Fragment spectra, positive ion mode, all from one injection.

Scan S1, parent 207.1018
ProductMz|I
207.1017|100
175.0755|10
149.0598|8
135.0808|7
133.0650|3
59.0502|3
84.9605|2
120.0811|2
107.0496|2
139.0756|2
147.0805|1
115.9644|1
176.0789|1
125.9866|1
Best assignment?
Losses from the precursor: CH4O to 175.0755, C2H4O2 to 147.0805. Tentative formulas, best first: C12H15O3+ 0.74. Assuming C12H15O3+: peaks explained: 175.0755 C11H11O2+, 149.0598 C9H9O2+, 147.0805 C10H11O+, 139.0756 C8H11O2+, 133.0650 C9H9O+, 107.0496 C7H7O+, 59.0502 C3H7O+. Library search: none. Elutes at 410 s.

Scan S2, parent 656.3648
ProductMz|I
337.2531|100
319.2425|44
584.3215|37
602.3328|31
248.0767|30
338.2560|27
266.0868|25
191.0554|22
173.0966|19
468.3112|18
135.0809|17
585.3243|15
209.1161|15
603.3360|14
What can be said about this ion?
Formula: undetermined. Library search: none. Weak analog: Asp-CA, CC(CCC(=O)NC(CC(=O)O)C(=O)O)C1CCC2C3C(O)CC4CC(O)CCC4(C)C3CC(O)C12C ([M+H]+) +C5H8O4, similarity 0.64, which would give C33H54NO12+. Elutes at 409 s.

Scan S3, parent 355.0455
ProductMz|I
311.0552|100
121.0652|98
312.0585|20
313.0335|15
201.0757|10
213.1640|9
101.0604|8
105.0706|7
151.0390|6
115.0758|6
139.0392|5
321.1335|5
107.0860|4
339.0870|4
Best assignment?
Tentative formulas, best first: C18H11O8+ 0.56. Assuming C18H11O8+: fragment formulas: 313.0335 C16H9O7+, 311.0552 C17H11O6+. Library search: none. Elutes at 408 s.

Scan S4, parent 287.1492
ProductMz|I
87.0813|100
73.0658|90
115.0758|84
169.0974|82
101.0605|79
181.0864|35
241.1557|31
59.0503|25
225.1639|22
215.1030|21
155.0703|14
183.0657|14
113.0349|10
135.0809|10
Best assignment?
Tentative composition C14H23O6+. The call may need more than this one scan. Elutes at 409 s.
Peak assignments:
183.0657 C9H11O4+
181.0864 C10H13O3+
155.0703 C8H11O3+
115.0758 C6H11O2+
101.0605 C5H9O2+
87.0813 C5H11O+
73.0658 C4H9O+
59.0503 C3H7O+
Structure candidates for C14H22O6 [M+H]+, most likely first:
C=C(C)C(=O)OCCOCCOCCOC(=O)C(=C)C (0.35)
other (0.65)

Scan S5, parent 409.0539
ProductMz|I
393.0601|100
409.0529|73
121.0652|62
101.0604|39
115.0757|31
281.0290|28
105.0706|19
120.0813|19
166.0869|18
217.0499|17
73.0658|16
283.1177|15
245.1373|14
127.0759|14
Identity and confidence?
Tentative formulas, best first: C13H17N2O11S+ 0.77. If right, neutral C13H16N2O11S, [M+H]+. Assuming C13H17N2O11S+: peaks explained: 166.0869 C9H12NO2+, 127.0759 C7H11O2+, 120.0813 C8H10N+, 115.0757 C6H11O2+, 105.0706 C8H9+, 101.0604 C5H9O2+, 73.0658 C4H9O+. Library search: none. Elutes at 408 s.

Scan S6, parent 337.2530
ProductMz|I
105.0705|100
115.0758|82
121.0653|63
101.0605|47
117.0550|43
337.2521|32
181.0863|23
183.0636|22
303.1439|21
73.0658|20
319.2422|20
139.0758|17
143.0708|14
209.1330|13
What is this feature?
Tentative composition C24H33O+. May be an in-source fragment. Elutes at 412 s.

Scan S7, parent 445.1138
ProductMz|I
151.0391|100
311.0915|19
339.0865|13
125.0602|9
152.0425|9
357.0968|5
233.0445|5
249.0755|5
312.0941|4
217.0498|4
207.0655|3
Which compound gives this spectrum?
Low-mass fragments fit 125.0602 C7H9O2+. Tentative formulas, best first: C14H25N2O12S+ 0.14. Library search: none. Elutes at 403 s.

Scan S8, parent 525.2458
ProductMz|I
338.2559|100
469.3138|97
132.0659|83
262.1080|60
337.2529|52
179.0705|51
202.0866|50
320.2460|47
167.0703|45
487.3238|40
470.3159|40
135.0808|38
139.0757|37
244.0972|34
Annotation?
Low-mass fragments fit 132.0659 C5H10NO3+. Formula: undetermined. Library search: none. Elutes at 404 s.

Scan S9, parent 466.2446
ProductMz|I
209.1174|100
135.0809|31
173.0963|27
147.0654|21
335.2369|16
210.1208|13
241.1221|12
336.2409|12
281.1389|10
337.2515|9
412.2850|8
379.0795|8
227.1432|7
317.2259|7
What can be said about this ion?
Formula: undetermined. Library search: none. Elutes at 407 s.

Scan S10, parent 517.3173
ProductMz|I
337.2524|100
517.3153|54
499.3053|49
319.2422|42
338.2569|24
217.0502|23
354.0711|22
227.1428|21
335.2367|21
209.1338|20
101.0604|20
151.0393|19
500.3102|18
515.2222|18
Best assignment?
Tentative formulas, best first: C30H45O7+ 0.84. Assuming C30H45O7+: peaks explained: 499.3053 C30H43O6+, 337.2524 C24H33O+, 335.2367 C24H31O+, 319.2422 C24H31+, 227.1428 C16H19O+, 217.0502 C12H9O4+, 209.1338 C16H17+, 151.0393 C8H7O3+, 101.0604 C5H9O2+. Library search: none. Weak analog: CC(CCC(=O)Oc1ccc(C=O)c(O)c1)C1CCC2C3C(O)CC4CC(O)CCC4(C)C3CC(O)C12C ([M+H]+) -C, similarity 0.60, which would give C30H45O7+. Elutes at 404 s.

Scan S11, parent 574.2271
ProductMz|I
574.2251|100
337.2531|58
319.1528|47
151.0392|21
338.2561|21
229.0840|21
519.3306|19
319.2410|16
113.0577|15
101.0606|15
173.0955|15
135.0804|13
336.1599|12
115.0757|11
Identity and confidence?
Low-mass fragments fit 101.0606 C5H9O2+. Formula: undetermined. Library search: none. Elutes at 403 s.

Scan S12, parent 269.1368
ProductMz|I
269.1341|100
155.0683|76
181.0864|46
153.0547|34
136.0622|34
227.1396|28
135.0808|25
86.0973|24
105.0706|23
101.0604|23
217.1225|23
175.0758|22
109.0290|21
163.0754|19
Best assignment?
Low-mass fragments fit 105.0706 C8H9+, 101.0604 C5H9O2+, 86.0973 C5H12N+. Formula: undetermined. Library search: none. Elutes at 411 s.

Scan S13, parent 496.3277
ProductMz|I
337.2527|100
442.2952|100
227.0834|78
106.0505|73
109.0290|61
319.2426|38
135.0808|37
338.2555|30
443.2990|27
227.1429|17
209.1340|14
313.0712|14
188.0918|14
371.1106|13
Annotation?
Likely Ser-CA, CC(CCC(=O)NC(CO)C(=O)O)C1CCC2C3C(O)CC4CC(O)CCC4(C)C3CC(O)C12C or a close isomer (C27H45NO7, [M+H]+). Class: Steroids and steroid derivatives. Elutes at 403 s.
Peak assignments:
442.2952 C27H40NO4+ (loss of 3 H2O)
337.2527 C24H33O+
319.2426 C24H31+
227.1429 C16H19O+
209.1340 C16H17+
188.0918 C8H14NO4+
109.0290 C6H5O2+
106.0505 C3H8NO3+

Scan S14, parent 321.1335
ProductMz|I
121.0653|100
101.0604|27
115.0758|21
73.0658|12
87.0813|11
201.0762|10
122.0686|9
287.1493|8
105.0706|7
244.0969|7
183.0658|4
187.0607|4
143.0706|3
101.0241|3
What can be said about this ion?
Low-mass fragments fit 115.0758 C6H11O2+, 105.0706 C8H9+, 101.0604 C5H9O2+, 87.0813 C5H11O+, 73.0658 C4H9O+. Formula: undetermined. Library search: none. Elutes at 412 s.

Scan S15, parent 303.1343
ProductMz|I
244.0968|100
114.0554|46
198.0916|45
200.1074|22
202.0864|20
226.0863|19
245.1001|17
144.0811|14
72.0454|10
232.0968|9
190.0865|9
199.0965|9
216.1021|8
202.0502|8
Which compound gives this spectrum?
Tentative composition C16H19N2O4+. Elutes at 412 s.
Peak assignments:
244.0968 C14H14NO3+ (loss of C2H5NO)
232.0968 C13H14NO3+ (loss of C3H5NO)
226.0863 C14H12NO2+ (loss of C2H7NO2)
216.1021 C13H14NO2+ (loss of C3H5NO2)
202.0864 C12H12NO2+
202.0502 C11H8NO3+
200.1074 C13H14NO+
198.0916 C13H12NO+
190.0865 C11H12NO2+
144.0811 C10H10N+
114.0554 C5H8NO2+
72.0454 C3H6NO+

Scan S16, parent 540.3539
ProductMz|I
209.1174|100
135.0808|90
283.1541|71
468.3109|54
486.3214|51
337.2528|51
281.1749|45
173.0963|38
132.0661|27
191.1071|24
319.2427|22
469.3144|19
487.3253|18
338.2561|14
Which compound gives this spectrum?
Likely formula C29H49NO8 ([M+H]+, ion C29H50NO8+). This scan alone may not settle the call. Elutes at 411 s.
Peak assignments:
486.3214 C29H44NO5+ (loss of 3 H2O)
468.3109 C29H42NO4+ (loss of H8O4)
283.1541 C15H23O5+
281.1749 C16H25O4+
209.1174 C12H17O3+
191.1071 C12H15O2+
173.0963 C12H13O+
132.0661 C5H10NO3+
Structure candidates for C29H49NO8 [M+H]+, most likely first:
CC(CCC(=O)NCC(=O)OCC(O)CO)C1CCC2C3C(O)CC4CC(O)CCC4(C)C3CC(O)C12C (in silico) (0.17)
other (0.83)

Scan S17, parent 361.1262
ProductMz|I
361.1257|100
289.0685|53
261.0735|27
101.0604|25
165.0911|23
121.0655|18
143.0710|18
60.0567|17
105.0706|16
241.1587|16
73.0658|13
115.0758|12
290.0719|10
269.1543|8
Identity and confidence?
Low-mass fragments fit 143.0710 C7H11O3+, 115.0758 C6H11O2+, 105.0706 C8H9+, 101.0604 C5H9O2+, 73.0658 C4H9O+. Formula: undetermined. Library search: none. Elutes at 411 s.

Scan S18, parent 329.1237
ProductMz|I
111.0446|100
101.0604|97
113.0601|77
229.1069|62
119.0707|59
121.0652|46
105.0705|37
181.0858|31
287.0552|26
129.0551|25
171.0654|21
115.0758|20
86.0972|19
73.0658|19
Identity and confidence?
Low-mass fragments fit 129.0551 C6H9O3+, 119.0707 C5H11O3+, 115.0758 C6H11O2+, 113.0601 C6H9O2+, 111.0446 C6H7O2+, 105.0705 C8H9+, 101.0604 C5H9O2+, 86.0972 C5H12N+, 73.0658 C4H9O+. Tentative formulas, best first: C16H17N4O4+ 0.28. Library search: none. Elutes at 405 s.

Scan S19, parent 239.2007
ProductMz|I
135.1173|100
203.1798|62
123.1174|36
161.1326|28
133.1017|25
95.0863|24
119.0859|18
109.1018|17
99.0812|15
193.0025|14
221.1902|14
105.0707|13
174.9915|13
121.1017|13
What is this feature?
Likely formula C15H26O2 ([M+H]+, ion C15H27O2+). Elutes at 412 s.
Peak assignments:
221.1902 C15H25O+ (loss of H2O)
203.1798 C15H23+ (loss of 2 H2O)
161.1326 C12H17+ (loss of C3H10O2)
135.1173 C10H15+
123.1174 C9H15+
121.1017 C9H13+
119.0859 C9H11+
109.1018 C8H13+
105.0707 C8H9+
99.0812 C6H11O+
95.0863 C7H11+
Structure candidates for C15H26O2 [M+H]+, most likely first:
Bisabolol oxide A, CC1=CCC(C2(C)CCC(O)C(C)(C)O2)CC1 (0.22)
Bisabolol oxide B, CC1=CCC(C2(C)CCC(C(C)(C)O)O2)CC1 (0.07)
Armillariol A, CC1=CCC(C(C)=CCC(O)C(C)(C)O)CC1 (0.05)
other (0.66)

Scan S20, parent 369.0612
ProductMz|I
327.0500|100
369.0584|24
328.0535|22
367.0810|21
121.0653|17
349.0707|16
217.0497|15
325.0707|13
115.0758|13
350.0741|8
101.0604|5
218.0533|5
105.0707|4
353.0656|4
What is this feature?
Tentative composition C19H13O8+. This ion alone may not settle the call. Elutes at 408 s.
Peak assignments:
369.0584 precursor
327.0500 C17H11O7+ (loss of C2H2O)
325.0707 C18H13O6+ (loss of CO2)
217.0497 C12H9O4+

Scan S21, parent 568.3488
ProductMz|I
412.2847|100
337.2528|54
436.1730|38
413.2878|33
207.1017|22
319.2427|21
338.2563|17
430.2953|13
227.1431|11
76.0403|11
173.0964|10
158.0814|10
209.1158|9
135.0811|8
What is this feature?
Low-mass fragments fit 76.0403 C2H6NO2+. Formula: undetermined. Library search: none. Elutes at 404 s.

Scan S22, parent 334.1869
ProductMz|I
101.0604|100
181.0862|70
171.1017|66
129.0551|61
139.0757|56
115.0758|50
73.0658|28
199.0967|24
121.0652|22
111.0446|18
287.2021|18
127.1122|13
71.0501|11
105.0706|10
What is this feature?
Tentative formulas, best first: C15H28NO7+ 0.51. If right, neutral C15H24O7, [M+NH4]+. Assuming C15H28NO7+: fragment formulas: 199.0967 C10H15O4+, 181.0862 C10H13O3+, 171.1017 C9H15O3+, 139.0757 C8H11O2+, 129.0551 C6H9O3+, 127.1122 C8H15O+, 115.0758 C6H11O2+, 111.0446 C6H7O2+, 105.0706 C8H9+, 101.0604 C5H9O2+, 73.0658 C4H9O+, 71.0501 C4H7O+. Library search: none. Elutes at 406 s.

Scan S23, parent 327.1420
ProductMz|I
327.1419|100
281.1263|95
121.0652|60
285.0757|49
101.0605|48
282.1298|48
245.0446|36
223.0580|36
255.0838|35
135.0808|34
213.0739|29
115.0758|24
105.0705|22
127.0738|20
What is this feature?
Low-mass fragments fit 115.0758 C6H11O2+, 105.0705 C8H9+, 101.0605 C5H9O2+. Formula: undetermined. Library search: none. Elutes at 411 s.

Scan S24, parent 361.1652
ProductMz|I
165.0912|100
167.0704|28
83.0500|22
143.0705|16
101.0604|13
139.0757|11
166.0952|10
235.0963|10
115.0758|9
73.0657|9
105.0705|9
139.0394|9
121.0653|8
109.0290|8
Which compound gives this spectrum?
Tentative composition C20H25O6+. The call may need more than this one scan. Elutes at 406 s.
Peak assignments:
235.0963 C13H15O4+
167.0704 C9H11O3+
165.0912 C10H13O2+
143.0705 C7H11O3+
139.0757 C8H11O2+
139.0394 C7H7O3+
115.0758 C6H11O2+
109.0290 C6H5O2+
105.0705 C8H9+
101.0604 C5H9O2+
83.0500 C5H7O+
73.0657 C4H9O+

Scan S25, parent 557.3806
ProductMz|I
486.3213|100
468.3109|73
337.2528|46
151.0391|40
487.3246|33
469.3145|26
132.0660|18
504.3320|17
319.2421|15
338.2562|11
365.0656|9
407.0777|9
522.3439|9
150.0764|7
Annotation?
Likely formula C29H49NO8 ([M+NH4]+, ion C29H53N2O8+). Class: Steroids and steroid derivatives. Elutes at 403 s.
Peak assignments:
522.3439 C29H48NO7+ (loss of H2O + NH3)
504.3320 C29H46NO6+ (loss of 2 H2O + NH3)
486.3213 C29H44NO5+ (loss of H9NO3)
468.3109 C29H42NO4+ (loss of H11NO4)
151.0391 C8H7O3+
150.0764 C5H12NO4+
132.0660 C5H10NO3+
Structure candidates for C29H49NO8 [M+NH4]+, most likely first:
CC(CCC(=O)NCC(=O)OCC(O)CO)C1CCC2C3C(O)CC4CC(O)CCC4(C)C3CC(O)C12C (in silico) (0.21)
other (0.79)

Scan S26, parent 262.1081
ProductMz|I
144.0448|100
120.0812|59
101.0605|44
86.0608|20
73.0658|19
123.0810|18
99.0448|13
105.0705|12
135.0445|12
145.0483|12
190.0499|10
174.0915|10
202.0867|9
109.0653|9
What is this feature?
Tentative composition C14H16NO4+. This scan alone may not settle the call. Elutes at 406 s.
Peak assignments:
202.0867 C12H12NO2+ (loss of C2H4O2)
190.0499 C10H8NO3+ (loss of C4H8O)
174.0915 C11H12NO+ (loss of C3H4O3)
144.0448 C9H6NO+
135.0445 C8H7O2+
123.0810 C8H11O+
120.0812 C8H10N+
109.0653 C7H9O+
105.0705 C8H9+
101.0605 C5H9O2+
99.0448 C5H7O2+
86.0608 C4H8NO+
73.0658 C4H9O+

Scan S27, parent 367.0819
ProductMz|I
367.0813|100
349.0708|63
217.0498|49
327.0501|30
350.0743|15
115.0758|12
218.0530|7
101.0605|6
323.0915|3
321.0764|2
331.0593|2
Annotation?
Tentative formulas, best first: C20H15O7+ 0.88. If right, neutral C20H14O7, [M+H]+. Assuming C20H15O7+: assigned ions: 349.0708 C20H13O6+, 327.0501 C17H11O7+, 323.0915 C19H15O5+, 217.0498 C12H9O4+. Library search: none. Elutes at 410 s.

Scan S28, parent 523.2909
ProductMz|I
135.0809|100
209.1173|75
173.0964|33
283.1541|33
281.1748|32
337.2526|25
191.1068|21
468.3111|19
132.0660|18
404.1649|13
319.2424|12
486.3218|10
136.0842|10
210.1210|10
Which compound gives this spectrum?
Low-mass fragments fit 132.0660 C5H10NO3+. Tentative formulas, best first: C29H39N4O5+ 0.08. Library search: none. Elutes at 409 s.

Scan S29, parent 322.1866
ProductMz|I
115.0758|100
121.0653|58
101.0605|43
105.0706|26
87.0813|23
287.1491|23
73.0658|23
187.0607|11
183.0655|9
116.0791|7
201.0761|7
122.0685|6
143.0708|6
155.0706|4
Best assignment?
Tentative composition C14H28NO7+. This scan alone may not settle the call. Elutes at 409 s.
Peak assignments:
287.1491 C14H23O6+ (loss of H2O + NH3)
155.0706 C8H11O3+
143.0708 C7H11O3+
115.0758 C6H11O2+
105.0706 C8H9+
101.0605 C5H9O2+
87.0813 C5H11O+
73.0658 C4H9O+

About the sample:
Source: Fusarium fujikuroi
Instrument: Q Exactive
This injection: medium: low-nitrogen ICI medium (6 mM NH4NO3); treatment: conditioned medium of R. solanacearum GMI1000 (ralsolamycin producer); material: culture extract
Study: Fusarium
